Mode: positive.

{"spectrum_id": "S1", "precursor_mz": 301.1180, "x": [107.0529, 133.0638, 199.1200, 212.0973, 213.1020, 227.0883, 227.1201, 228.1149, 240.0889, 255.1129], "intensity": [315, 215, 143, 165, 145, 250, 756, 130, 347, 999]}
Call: Ion C16H17N2O4+, likely [M+H]+ of C16H16N2O4; structure open. RT = 3.6 min.
Peak assignments: 133.0638 C9H9O+ | 213.1020 C13H13N2O+ | 227.1201 C14H15N2O+ | 255.1129 C15H15N2O2+

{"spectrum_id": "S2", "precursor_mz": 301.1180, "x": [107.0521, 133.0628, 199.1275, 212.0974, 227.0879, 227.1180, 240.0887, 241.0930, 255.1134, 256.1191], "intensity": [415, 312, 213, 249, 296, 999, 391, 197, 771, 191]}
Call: Ion C16H17N2O4+, likely [M+H]+ of C16H16N2O4; structure open. RT = 3.7 min.
Peak assignments: 227.1180 C14H15N2O+ | 255.1134 C15H15N2O2+

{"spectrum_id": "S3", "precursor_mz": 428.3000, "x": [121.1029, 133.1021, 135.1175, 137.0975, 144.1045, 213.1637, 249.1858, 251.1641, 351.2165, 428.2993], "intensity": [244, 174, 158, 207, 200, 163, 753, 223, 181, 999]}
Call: The ion is C23H42NO6+. A better scan would help confirm this. RT = 4.6 min.
Peak assignments: 121.1029 C9H13+ | 133.1021 C10H13+ | 135.1175 C10H15+ | 137.0975 C9H13O+ | 213.1637 C16H21+ | 249.1858 C16H25O2+ | 251.1641 C15H23O3+ | 351.2165 C20H31O5+ | 428.2993 C23H42NO6+ precursor

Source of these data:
Source given for the study: animalia
MS platform: maXis
Preparation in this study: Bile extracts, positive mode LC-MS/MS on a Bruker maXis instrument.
Method: positive mode LC-MS/MS, maXis
Material: bile
Data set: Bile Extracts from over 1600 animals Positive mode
